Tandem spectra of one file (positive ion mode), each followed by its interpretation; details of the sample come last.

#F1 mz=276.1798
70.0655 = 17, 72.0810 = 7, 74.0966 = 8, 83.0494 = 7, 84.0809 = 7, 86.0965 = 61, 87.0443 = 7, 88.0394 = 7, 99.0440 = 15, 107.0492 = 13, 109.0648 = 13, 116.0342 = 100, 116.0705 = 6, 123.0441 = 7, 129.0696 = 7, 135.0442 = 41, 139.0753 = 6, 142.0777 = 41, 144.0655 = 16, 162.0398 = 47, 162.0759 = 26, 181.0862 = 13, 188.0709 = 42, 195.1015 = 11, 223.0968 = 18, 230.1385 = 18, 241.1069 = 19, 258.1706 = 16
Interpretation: Ion formula probably C13H26NO5+. Observed at 1.4 min.
Annotated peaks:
  258.1706 C13H24NO4+ (H2O lost)
  230.1385 C11H20NO4+ (C2H6O lost)
  195.1015 C11H15O3+ (C2H11NO2 lost)
  181.0862 C10H13O3+ (C3H13NO2 lost)
  162.0759 C6H12NO4+ (C7H14O lost)
  162.0398 C5H8NO5+ (C8H18 lost)
  144.0655 C6H10NO3+ (C7H16O2 lost)
  142.0777 C11H10+•
  139.0753 C8H11O2+ (C5H15NO3 lost)
  135.0442 C8H7O2+ (C5H19NO3 lost)
  129.0696 C10H9+ (C3H17NO5 lost)
  123.0441 C7H7O2+ (C6H19NO3 lost)
  116.0705 C5H10NO2+ (C8H16O3 lost)
  116.0342 C4H6NO3+ (C9H20O2 lost)
  109.0648 C7H9O+ (C6H17NO4 lost)
  107.0492 C7H7O+ (C6H19NO4 lost)
  99.0440 C5H7O2+ (C8H19NO3 lost)
  88.0394 C3H6NO2+ (C10H20O3 lost)
  87.0443 C4H7O2+ (C9H19NO3 lost)
  86.0965 C5H12N+ (C8H14O5 lost)
  84.0809 C5H10N+ (C8H16O5 lost)
  83.0494 C5H7O+ (C8H19NO4 lost)
  74.0966 C4H12N+
  72.0810 C4H10N+
  70.0655 C4H8N+

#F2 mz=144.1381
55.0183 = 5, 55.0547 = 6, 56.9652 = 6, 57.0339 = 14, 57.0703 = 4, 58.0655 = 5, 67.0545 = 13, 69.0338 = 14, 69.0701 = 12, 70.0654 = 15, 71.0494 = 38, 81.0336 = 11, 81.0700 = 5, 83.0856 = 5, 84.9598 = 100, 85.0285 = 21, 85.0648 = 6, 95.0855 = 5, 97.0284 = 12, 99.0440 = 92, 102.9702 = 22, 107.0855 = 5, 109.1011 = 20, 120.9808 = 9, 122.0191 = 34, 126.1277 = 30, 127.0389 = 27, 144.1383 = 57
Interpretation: C8H18NO+; most likely C8H17NO as [M+H]+. No structure assigned. Much of the strong signal is not assigned to this ion. Observed at 1.4 min.

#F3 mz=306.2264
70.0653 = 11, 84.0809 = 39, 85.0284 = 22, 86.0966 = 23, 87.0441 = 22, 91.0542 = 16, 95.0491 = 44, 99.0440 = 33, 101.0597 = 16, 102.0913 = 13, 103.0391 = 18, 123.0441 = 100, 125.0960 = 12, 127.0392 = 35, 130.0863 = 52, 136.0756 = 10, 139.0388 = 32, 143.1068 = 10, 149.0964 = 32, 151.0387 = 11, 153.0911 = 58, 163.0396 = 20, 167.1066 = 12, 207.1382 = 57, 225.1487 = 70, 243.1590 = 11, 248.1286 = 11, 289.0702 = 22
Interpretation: Ion formula probably C15H32NO5+. A better scan would help confirm this. Observed at 1.4 min.
Annotated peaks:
  243.1590 C13H23O4+ (C2H9NO lost)
  225.1487 C13H21O3+ (C2H11NO2 lost)
  207.1382 C13H19O2+ (C2H13NO3 lost)
  167.1066 C10H15O2+ (C5H17NO3 lost)
  153.0911 C9H13O2+ (C6H19NO3 lost)
  149.0964 C10H13O+ (C5H19NO4 lost)
  143.1068 C8H15O2+ (C7H17NO3 lost)
  139.0388 C7H7O3+ (C8H25NO2 lost)
  127.0392 C6H7O3+ (C9H25NO2 lost)
  125.0960 C8H13O+ (C7H19NO4 lost)
  123.0441 C7H7O2+ (C8H25NO3 lost)
  103.0391 C4H7O3+
  101.0597 C5H9O2+
  99.0440 C5H7O2+
  95.0491 C6H7O+
  91.0542 C7H7+
  87.0441 C4H7O2+
  85.0284 C4H5O2+

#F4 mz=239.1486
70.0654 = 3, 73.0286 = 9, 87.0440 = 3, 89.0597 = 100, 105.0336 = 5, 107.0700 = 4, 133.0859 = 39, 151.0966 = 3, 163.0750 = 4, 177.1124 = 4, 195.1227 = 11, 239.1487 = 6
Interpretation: Likely pentaethylene glycol, OCCOCCOCCOCCOCCO (C10H22O6, [M+H]+). Likely class: Organooxygen compounds. Observed at 1.4 min.
Annotated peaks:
  239.1487 precursor
  195.1227 C8H19O5+ (C2H4O lost)
  133.0859 C6H13O3+ (C4H10O3 lost)
  105.0336 C7H5O+ (C3H18O5 lost)
  89.0597 C4H9O2+ (C6H14O4 lost)
  73.0286 C3H5O2+ (C7H18O4 lost)
Structure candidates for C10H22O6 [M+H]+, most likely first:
  pentaethylene glycol, OCCOCCOCCOCCOCCO 85%
  none of these 15%

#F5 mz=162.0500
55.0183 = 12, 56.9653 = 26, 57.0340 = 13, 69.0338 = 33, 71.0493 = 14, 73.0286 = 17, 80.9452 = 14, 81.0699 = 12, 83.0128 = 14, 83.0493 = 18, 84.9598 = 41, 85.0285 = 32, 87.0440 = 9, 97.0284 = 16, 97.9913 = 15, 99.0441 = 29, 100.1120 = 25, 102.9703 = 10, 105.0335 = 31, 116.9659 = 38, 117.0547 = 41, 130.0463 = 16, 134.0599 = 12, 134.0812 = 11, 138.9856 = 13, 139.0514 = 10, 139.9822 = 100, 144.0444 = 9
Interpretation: Unassigned. Observed at 1.4 min.

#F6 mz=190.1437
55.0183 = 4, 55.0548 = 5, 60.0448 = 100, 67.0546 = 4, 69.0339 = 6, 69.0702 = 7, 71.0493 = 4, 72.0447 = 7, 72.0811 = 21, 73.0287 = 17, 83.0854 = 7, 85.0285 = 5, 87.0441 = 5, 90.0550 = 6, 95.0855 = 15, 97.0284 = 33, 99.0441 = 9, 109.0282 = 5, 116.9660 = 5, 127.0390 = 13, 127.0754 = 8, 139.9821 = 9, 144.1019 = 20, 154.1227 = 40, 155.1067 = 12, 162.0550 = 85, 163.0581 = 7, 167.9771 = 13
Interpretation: C9H20NO3+; most likely C9H19NO3 as [M+H]+. No structure assigned. Observed at 1.4 min.
Annotated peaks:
  155.1067 C9H15O2+ (H2O + NH3 lost)
  154.1227 C9H16NO+ (2 H2O lost)
  144.1019 C7H14NO2+ (C2H6O lost)
  127.0754 C7H11O2+ (C2H9NO lost)
  99.0441 C5H7O2+ (C4H13NO lost)
  97.0284 C5H5O2+ (C4H15NO lost)
  95.0855 C7H11+ (C2H9NO3 lost)
  90.0550 C3H8NO2+ (C6H12O lost)
  87.0441 C4H7O2+ (C5H13NO lost)
  85.0285 C4H5O2+ (C5H15NO lost)
  83.0854 C6H11+ (C3H9NO3 lost)
  73.0287 C3H5O2+ (C6H15NO lost)
  72.0811 C4H10N+ (C5H10O3 lost)
  72.0447 C3H6NO+ (C6H14O2 lost)
  69.0702 C5H9+ (C4H11NO3 lost)
  69.0339 C4H5O+ (C5H15NO2 lost)
  67.0546 C5H7+ (C4H13NO3 lost)
  60.0448 C2H6NO+ (C7H14O2 lost)
  55.0548 C4H7+ (C5H13NO3 lost)

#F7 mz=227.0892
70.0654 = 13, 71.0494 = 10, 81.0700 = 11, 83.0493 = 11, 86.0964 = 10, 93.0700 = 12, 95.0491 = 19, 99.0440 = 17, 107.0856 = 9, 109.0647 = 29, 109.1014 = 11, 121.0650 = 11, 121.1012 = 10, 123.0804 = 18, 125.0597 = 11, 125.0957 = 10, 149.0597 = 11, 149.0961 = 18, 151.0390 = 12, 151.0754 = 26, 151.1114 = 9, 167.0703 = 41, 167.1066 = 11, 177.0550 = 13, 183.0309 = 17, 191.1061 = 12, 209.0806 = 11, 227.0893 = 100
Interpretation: By mass alone: 99.0440 C5H7O2+, 83.0493 C5H7O+, 81.0700 C6H9+, 71.0494 C4H7O+, 70.0654 C4H8N+. Possible markers: 70.0654 (proline immonium). Observed at 1.4 min.

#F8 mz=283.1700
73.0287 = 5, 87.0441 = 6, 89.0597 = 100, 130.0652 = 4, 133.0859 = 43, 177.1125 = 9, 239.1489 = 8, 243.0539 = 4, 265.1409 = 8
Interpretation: By mass alone: 133.0859 C6H13O3+, 89.0597 C4H9O2+, 87.0441 C4H7O2+, 73.0287 C3H5O2+. Possible markers: 133.0859 (polyethylene glycol unit), 89.0597 (polyethylene glycol unit). Observed at 1.4 min.

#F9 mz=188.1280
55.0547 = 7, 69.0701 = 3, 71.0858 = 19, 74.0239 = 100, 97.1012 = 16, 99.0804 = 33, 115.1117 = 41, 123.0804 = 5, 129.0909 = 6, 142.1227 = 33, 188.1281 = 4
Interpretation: Likely 2-amino-4-oxononanoic acid, CCCCCC(=O)CC(N)C(=O)O (C9H17NO3, [M+H]+). Likely class: Carboxylic acids and derivatives. Observed at 1.5 min.
Annotated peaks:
  188.1281 precursor
  142.1227 C8H16NO+ (CH2O2 lost)
  129.0909 C7H13O2+ (C2H5NO lost)
  123.0804 C8H11O+ (CH7NO2 lost)
  115.1117 C7H15O+ (C2H3NO2 lost)
  99.0804 C6H11O+ (C3H7NO2 lost)
  97.1012 C7H13+ (C2H5NO3 lost)
  74.0239 C2H4NO2+ (C7H14O lost)
  71.0858 C5H11+ (C4H7NO3 lost)
  55.0547 C4H7+ (C5H11NO3 lost)
Structure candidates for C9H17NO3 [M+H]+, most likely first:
  2-amino-4-oxononanoic acid, CCCCCC(=O)CC(N)C(=O)O 70%
  none of these 30%

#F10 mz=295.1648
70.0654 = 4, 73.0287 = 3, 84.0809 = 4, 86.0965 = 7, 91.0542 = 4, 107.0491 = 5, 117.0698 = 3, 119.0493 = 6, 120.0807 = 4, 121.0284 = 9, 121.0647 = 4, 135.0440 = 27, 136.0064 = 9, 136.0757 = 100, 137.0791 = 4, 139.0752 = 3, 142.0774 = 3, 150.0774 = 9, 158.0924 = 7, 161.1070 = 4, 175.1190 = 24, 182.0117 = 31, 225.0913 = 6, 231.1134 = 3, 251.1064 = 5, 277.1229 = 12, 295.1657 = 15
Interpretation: Likely H-Tyr-Leu-OH, CC(C)CC(NC(=O)C(N)Cc1ccc(O)cc1)C(=O)O or a close isomer (C15H22N2O4, [M+H]+). Observed at 1.5 min.
Annotated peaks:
  295.1657 precursor
  136.0757 C8H10NO+ (C7H13NO3 lost)
  135.0440 C8H7O2+ (C7H16N2O2 lost)
  121.0284 C7H5O2+ (C8H18N2O2 lost)
  120.0807 C8H10N+ (C7H13NO4 lost)
  119.0493 C8H7O+ (C7H16N2O3 lost)
  107.0491 C7H7O+ (C8H16N2O3 lost)
  91.0542 C7H7+
  86.0965 C5H12N+
  70.0654 C4H8N+

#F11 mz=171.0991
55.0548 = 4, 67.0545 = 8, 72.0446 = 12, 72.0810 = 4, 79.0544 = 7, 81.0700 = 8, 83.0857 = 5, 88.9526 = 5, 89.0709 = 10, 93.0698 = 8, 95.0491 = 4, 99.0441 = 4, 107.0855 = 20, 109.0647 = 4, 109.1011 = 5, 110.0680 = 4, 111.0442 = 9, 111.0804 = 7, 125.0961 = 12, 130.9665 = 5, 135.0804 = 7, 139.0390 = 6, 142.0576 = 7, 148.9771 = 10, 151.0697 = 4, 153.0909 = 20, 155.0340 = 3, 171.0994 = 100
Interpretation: Ion formula C7H16NaO3+; adduct and structure open. This ion alone may not settle the call. Observed at 1.5 min.

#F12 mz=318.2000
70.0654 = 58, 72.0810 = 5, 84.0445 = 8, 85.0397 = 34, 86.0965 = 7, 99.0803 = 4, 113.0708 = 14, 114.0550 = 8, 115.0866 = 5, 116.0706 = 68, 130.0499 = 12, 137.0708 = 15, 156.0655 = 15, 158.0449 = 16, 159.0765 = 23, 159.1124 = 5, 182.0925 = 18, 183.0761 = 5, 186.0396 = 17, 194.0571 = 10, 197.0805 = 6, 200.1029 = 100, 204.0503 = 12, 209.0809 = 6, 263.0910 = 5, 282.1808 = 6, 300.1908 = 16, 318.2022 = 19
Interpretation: Ion formula probably C14H28N3O5+. Observed at 1.5 min.
Annotated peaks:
  318.2022 precursor
  300.1908 C14H26N3O4+ (H2O lost)
  282.1808 C14H24N3O3+ (2 H2O lost)
  200.1029 C8H14N3O3+ (C6H14O2 lost)
  159.1124 C7H15N2O2+ (C7H13NO3 lost)
  159.0765 C6H11N2O3+ (C8H17NO2 lost)
  158.0449 C6H8NO4+ (C8H20N2O lost)
  156.0655 C7H10NO3+ (C7H18N2O2 lost)
  137.0708 C7H9N2O+ (C7H19NO4 lost)
  130.0499 C5H8NO3+ (C9H20N2O2 lost)
  116.0706 C5H10NO2+
  115.0866 C5H11N2O+
  114.0550 C5H8NO2+
  113.0708 C5H9N2O+
  99.0803 C6H11O+
  86.0965 C5H12N+
  85.0397 C3H5N2O+
  84.0445 C4H6NO+
  72.0810 C4H10N+
  70.0654 C4H8N+

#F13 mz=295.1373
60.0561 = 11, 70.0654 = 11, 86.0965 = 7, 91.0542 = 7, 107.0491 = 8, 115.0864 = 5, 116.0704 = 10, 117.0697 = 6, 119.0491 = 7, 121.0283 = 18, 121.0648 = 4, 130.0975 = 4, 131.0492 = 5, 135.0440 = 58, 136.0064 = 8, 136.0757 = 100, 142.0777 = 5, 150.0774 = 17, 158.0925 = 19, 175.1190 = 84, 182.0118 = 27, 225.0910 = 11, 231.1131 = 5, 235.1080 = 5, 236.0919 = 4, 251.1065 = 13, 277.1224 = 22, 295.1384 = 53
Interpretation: By mass alone: 136.0757 C8H10NO+, 117.0697 C9H9+, 116.0704 C5H10NO2+, 107.0491 C7H7O+, 91.0542 C7H7+, 86.0965 C5H12N+, 70.0654 C4H8N+. Possible markers: 136.0757 (tyrosine immonium). Observed at 1.5 min.

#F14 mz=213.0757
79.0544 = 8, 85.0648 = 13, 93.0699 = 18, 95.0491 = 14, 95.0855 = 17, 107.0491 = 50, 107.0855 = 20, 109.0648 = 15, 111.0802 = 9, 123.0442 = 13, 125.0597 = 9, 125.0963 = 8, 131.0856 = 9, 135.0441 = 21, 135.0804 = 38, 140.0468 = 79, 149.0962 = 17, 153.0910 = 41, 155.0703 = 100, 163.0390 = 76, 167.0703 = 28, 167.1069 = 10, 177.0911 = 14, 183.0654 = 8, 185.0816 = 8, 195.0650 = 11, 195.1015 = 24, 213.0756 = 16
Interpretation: [M+H]+ of C10H12O5; best candidate, uncertain: Danielone, COc1cc(C(=O)CO)cc(OC)c1O. Observed at 1.5 min.
Annotated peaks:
  213.0756 precursor
  195.0650 C10H11O4+ (H2O lost)
  185.0816 C9H13O4+ (CO lost)
  183.0654 C9H11O4+ (CH2O lost)
  167.0703 C9H11O3+ (CH2O2 lost)
  163.0390 C9H7O3+ (CH6O2 lost)
  155.0703 C8H11O3+ (C2H2O2 lost)
  140.0468 C7H8O3+•
  135.0804 C9H11O+ (CH2O4 lost)
  135.0441 C8H7O2+ (C2H6O3 lost)
  125.0963 C8H13O+ (C2O4 lost)
  125.0597 C7H9O2+ (C3H4O3 lost)
  123.0442 C7H7O2+ (C3H6O3 lost)
  111.0802 C7H11O+ (C3H2O4 lost)
  109.0648 C7H9O+ (C3H4O4 lost)
  107.0855 C8H11+ (C2H2O5 lost)
  107.0491 C7H7O+ (C3H6O4 lost)
  95.0855 C7H11+ (C3H2O5 lost)
  95.0491 C6H7O+ (C4H6O4 lost)
  93.0699 C7H9+ (C3H4O5 lost)
  85.0648 C5H9O+ (C5H4O4 lost)
  79.0544 C6H7+ (C4H6O5 lost)
Structure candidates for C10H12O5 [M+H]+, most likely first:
  Danielone, COc1cc(C(=O)CO)cc(OC)c1O 64%
  none of these 36%

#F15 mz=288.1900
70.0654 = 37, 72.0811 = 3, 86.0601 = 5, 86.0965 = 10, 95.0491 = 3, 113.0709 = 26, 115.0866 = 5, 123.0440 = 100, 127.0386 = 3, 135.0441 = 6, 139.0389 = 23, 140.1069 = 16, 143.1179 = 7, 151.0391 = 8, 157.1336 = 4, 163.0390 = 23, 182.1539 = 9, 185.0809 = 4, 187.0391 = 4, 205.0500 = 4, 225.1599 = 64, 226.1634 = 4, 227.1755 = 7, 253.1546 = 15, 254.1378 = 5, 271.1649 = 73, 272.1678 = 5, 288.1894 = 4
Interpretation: C13H26N3O4+; most likely C13H25N3O4 as [M+H]+. No structure assigned. Observed at 1.5 min.
Annotated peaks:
  288.1894 precursor
  271.1649 C13H23N2O4+ (NH3 lost)
  253.1546 C13H21N2O3+ (H2O + NH3 lost)
  227.1755 C12H23N2O2+ (CH3NO2 lost)
  225.1599 C12H21N2O2+ (CH5NO2 lost)
  185.0809 C9H13O4+ (C4H13N3 lost)
  182.1539 C11H20NO+ (C2H6N2O3 lost)
  151.0391 C8H7O3+ (C5H19N3O lost)
  143.1179 C7H15N2O+ (C6H11NO3 lost)
  140.1069 C8H14NO+ (C5H12N2O3 lost)
  139.0389 C7H7O3+ (C6H19N3O lost)
  135.0441 C8H7O2+ (C5H19N3O2 lost)
  123.0440 C7H7O2+ (C6H19N3O2 lost)
  115.0866 C5H11N2O+ (C8H15NO3 lost)
  113.0709 C5H9N2O+ (C8H17NO3 lost)
  86.0965 C5H12N+
  86.0601 C4H8NO+
  70.0654 C4H8N+
Structure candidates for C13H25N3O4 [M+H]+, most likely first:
  Citrulline-C7:0, CCCCCCC(=O)NC(CCCNC(N)=O)C(=O)O (in silico) 10%
  none of these 90%

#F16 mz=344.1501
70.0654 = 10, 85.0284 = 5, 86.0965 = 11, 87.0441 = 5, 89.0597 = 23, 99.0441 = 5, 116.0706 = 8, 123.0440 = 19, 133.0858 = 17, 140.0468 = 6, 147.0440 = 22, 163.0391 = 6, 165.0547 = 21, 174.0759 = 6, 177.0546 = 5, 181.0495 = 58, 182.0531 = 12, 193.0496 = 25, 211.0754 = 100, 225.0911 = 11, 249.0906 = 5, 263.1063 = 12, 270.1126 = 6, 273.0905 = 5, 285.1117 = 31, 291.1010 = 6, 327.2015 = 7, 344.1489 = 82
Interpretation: C19H22NO5+; most likely C19H18O5 as [M+NH4]+. No structure assigned. Observed at 1.5 min.
Annotated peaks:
  344.1489 precursor
  291.1010 C19H15O3+ (2 H2O + NH3 lost)
  285.1117 C17H17O4+ (C2H5NO lost)
  273.0905 C19H13O2+ (H9NO3 lost)
  270.1126 C16H16NO3+ (C3H6O2 lost)
  263.1063 C18H15O2+ (CH7NO3 lost)
  249.0906 C17H13O2+ (C2H9NO3 lost)
  225.0911 C15H13O2+ (C4H9NO3 lost)
  211.0754 C14H11O2+ (C5H11NO3 lost)
  193.0496 C10H9O4+ (C9H13NO lost)
  181.0495 C9H9O4+ (C10H13NO lost)
  177.0546 C10H9O3+ (C9H13NO2 lost)
  174.0759 C7H12NO4+ (C12H10O lost)
  165.0547 C9H9O3+ (C10H13NO2 lost)
  163.0391 C9H7O3+ (C10H15NO2 lost)
  147.0440 C9H7O2+ (C10H15NO3 lost)
  123.0440 C7H7O2+
  99.0441 C5H7O2+
  87.0441 C4H7O2+
  85.0284 C4H5O2+

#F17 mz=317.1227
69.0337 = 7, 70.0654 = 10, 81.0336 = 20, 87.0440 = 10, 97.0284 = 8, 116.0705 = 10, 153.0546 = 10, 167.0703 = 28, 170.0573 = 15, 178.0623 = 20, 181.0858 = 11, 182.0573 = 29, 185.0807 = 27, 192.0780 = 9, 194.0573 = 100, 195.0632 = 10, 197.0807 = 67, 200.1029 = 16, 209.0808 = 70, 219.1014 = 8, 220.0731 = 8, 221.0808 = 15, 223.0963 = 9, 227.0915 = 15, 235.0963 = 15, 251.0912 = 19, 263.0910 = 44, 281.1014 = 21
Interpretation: Losses from the precursor: 2 H2O to 281.1014, 3 H2O to 263.0910, C5H8O4 to 185.0807. By mass alone: 153.0546 C8H9O3+, 116.0705 C5H10NO2+, 97.0284 C5H5O2+, 87.0440 C4H7O2+, 81.0336 C5H5O+, 70.0654 C4H8N+, 69.0337 C4H5O+. Observed at 1.6 min.

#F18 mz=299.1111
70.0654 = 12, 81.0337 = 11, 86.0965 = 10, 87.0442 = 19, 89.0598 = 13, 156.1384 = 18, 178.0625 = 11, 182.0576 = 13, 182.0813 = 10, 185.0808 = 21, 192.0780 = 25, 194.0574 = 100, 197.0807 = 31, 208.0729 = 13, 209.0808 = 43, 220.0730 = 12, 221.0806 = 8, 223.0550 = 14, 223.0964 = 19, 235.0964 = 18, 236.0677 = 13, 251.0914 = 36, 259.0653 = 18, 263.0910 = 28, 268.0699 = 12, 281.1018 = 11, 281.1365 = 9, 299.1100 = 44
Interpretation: Losses from the precursor: H2O to 281.1018, CH5N to 268.0699, 2 H2O to 263.0910, CH2O2 + H2O to 235.0964. By mass alone: 89.0598 C4H9O2+, 87.0442 C4H7O2+, 86.0965 C5H12N+, 81.0337 C5H5O+, 70.0654 C4H8N+. Observed at 1.6 min.

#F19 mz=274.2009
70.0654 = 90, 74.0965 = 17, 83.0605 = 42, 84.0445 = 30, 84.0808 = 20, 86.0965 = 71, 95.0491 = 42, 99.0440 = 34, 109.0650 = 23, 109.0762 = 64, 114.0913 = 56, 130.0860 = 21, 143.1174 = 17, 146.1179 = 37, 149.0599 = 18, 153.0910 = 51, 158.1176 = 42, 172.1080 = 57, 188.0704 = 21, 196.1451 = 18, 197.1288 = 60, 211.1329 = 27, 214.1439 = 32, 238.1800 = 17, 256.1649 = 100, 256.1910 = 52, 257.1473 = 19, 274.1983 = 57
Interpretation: Ion formula probably C14H28NO4+. Observed at 1.6 min.
Annotated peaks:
  274.1983 precursor
  256.1910 C14H26NO3+ (H2O lost)
  238.1800 C14H24NO2+ (2 H2O lost)
  214.1439 C11H20NO3+ (C3H8O lost)
  211.1329 C12H19O3+ (C2H9NO lost)
  158.1176 C8H16NO2+ (C6H12O2 lost)
  149.0599 C9H9O2+ (C5H19NO2 lost)
  146.1179 C7H16NO2+ (C7H12O2 lost)
  130.0860 C6H12NO2+ (C8H16O2 lost)
  114.0913 C6H12NO+ (C8H16O3 lost)
  109.0650 C7H9O+ (C7H19NO3 lost)
  99.0440 C5H7O2+ (C9H21NO2 lost)
  95.0491 C6H7O+ (C8H21NO3 lost)
  86.0965 C5H12N+ (C9H16O4 lost)
  84.0808 C5H10N+ (C9H18O4 lost)
  84.0445 C4H6NO+ (C10H22O3 lost)
  74.0965 C4H12N+
  70.0654 C4H8N+

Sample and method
Source given for the study: environmental samples
MS platform: Q Exactive
Preparation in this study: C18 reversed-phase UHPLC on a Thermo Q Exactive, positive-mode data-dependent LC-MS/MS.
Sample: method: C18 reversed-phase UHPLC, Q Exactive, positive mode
Data set: EMP 500 Metabolomics
